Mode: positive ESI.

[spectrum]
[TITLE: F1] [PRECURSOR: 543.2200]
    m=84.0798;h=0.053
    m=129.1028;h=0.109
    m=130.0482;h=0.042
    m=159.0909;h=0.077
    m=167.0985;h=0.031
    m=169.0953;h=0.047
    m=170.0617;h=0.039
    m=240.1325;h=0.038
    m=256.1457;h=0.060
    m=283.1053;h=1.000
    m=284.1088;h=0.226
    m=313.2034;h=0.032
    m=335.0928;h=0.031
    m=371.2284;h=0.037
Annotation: By mass alone: 159.0909 C10H11N2+, 129.1028 C6H13N2O+, 84.0798 C5H10N+. Formula: undetermined. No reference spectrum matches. RT = 117 s

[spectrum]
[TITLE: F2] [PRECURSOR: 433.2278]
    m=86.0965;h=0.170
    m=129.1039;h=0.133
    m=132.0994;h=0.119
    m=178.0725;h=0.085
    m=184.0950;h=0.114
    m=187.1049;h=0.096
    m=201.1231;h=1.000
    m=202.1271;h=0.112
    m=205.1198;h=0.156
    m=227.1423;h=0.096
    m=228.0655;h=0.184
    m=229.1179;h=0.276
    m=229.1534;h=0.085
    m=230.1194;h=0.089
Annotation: By mass alone: 86.0965 C5H12N+. Formula: undetermined. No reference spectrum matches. RT = 136 s

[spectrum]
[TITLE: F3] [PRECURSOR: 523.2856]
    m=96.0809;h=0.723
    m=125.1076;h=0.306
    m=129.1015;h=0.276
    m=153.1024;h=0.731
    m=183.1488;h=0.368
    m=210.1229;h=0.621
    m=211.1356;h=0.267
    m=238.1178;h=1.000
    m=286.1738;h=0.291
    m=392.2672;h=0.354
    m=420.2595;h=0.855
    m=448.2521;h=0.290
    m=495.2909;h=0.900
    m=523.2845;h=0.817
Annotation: Neutral losses: CO to 495.2909, C2H5NO2 to 448.2521. By mass alone: 153.1024 C8H13N2O+, 125.1076 C7H13N2+, 96.0809 C6H10N+. Formula: undetermined. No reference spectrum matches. RT = 138 s

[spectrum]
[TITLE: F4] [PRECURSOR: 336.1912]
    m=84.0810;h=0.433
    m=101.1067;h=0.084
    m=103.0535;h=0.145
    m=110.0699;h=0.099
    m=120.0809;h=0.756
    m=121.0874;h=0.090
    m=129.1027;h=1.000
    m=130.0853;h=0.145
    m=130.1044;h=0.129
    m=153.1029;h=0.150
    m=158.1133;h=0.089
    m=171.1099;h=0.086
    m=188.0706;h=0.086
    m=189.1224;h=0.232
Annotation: Peaks explained: 189.1224 C8H17N2O3+, 153.1029 C8H13N2O+, 129.1027 C6H13N2O+, 120.0809 C8H10N+, 103.0535 C8H7+, 84.0810 C5H10N+. Best ion formula, uncertain: C17H26N3O4+. Class: Carboxylic acids and derivatives. (p = 0.58). RT = 141 s.
Ranked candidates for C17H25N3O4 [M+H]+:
- CC(=O)NC(Cc1ccccc1)C(=O)NC(CCCCN)C(=O)O: 0.22
- CC(=O)NCCCCC(NC(=O)C(N)Cc1ccccc1)C(=O)O (in silico): 0.03
- not listed: 0.75

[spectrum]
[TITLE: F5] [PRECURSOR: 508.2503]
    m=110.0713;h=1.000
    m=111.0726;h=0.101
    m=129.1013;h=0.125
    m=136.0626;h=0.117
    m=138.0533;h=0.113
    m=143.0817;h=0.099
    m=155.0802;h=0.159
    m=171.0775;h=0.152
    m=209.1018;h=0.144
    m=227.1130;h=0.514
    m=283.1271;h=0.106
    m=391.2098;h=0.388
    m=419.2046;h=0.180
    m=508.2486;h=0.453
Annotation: Formula: undetermined. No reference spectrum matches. RT = 145 s

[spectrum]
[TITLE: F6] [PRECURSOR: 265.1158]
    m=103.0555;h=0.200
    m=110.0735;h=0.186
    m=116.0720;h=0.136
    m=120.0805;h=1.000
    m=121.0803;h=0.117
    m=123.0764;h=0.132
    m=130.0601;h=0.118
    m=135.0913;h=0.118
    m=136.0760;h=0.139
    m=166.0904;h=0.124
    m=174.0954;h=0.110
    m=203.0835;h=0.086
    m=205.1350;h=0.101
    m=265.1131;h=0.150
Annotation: By mass alone: 136.0760 C8H10NO+, 135.0913 C8H11N2+, 120.0805 C8H10N+. Formula: undetermined. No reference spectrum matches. RT = 146 s

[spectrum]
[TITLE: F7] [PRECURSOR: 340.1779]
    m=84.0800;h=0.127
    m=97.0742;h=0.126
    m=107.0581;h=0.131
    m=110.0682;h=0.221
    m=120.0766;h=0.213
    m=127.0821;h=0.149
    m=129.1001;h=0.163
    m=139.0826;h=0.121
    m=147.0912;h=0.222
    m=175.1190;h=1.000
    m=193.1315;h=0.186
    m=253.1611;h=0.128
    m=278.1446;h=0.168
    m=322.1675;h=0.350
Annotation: Neutral losses: H2O to 322.1675. By mass alone: 147.0912 C9H11N2+, 84.0800 C5H10N+. Formula candidates: C18H22N5O2+ (score 0.09, explains 48%). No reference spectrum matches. RT = 148 s

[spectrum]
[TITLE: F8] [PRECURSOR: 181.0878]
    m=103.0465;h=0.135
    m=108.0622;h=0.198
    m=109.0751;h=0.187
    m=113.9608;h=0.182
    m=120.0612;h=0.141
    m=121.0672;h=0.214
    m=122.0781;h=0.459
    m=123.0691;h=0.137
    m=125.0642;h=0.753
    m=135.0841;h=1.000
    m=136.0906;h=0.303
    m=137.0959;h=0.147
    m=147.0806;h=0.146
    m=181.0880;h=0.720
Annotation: Neutral losses: C2H4O2 to 121.0672. Formula: undetermined. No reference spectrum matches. RT = 151 s

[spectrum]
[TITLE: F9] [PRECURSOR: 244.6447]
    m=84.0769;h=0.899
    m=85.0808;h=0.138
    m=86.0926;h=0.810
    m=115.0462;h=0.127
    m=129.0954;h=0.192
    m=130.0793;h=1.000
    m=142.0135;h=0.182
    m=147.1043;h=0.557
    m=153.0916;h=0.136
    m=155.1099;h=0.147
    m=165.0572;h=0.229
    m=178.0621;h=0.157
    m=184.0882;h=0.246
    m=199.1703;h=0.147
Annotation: Formula: undetermined. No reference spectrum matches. RT = 152 s

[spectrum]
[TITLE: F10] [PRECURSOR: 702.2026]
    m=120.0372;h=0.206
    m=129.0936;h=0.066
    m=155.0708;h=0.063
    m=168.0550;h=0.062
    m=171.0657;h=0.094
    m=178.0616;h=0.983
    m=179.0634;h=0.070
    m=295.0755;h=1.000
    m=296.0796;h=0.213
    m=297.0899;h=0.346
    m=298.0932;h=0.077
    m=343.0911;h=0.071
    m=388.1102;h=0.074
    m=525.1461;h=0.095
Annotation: By mass alone: 168.0550 C10H6N3+, 155.0708 C8H11O3+. Formula: undetermined. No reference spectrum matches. RT = 154 s

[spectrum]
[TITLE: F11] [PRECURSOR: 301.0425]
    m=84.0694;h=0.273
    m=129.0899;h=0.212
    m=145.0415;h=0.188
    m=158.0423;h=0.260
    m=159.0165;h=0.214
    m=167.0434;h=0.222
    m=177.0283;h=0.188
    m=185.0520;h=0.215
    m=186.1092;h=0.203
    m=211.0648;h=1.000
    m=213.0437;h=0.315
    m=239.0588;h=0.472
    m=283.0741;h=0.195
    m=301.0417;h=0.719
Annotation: Formula: undetermined. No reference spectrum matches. RT = 166 s

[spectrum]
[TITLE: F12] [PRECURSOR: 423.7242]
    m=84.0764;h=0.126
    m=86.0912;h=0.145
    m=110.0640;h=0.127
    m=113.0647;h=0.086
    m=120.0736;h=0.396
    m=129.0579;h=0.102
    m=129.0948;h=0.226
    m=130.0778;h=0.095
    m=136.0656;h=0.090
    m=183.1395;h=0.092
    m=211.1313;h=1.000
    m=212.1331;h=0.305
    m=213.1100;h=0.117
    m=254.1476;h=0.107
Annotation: Formula: undetermined. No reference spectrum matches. RT = 176 s

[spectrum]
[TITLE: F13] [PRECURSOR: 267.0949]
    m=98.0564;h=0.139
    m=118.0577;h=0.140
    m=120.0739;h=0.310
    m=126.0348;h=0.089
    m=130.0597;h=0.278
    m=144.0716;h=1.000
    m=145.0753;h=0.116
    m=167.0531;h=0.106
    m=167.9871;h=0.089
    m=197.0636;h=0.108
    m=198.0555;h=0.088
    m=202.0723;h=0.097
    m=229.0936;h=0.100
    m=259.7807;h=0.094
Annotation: Formula: undetermined. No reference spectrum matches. RT = 192 s

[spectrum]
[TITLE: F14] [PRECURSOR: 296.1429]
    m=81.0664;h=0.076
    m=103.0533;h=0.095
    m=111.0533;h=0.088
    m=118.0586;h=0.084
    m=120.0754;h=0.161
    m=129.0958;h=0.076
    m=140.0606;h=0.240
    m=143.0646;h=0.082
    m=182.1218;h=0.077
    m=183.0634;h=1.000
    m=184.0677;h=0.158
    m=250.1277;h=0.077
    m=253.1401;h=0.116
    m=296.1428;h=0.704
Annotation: By mass alone: 103.0533 C8H7+. Formula: undetermined. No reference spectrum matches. RT = 195 s

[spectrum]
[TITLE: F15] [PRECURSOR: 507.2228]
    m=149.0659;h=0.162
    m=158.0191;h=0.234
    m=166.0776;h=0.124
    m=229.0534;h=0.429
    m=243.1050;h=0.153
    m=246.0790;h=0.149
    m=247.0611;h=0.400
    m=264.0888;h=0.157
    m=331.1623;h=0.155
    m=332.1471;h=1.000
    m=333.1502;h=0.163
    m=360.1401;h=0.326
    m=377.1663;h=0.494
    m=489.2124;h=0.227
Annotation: Neutral losses: H2O to 489.2124. Formula candidates: C25H30F3N4O4+ (score 0.15, explains 100%). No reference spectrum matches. RT = 197 s

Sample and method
The study covers: Staphylococcus aureus, Staphylococcus haemolyticus, Acinetobacter pittii, Pantoea conspicua
Instrument: maXis
Sample: method: C18 reversed phase, positive mode, maXis Impact; extract: 50% methanol
Data set: Metabolome vs Metagenome Project
Accession: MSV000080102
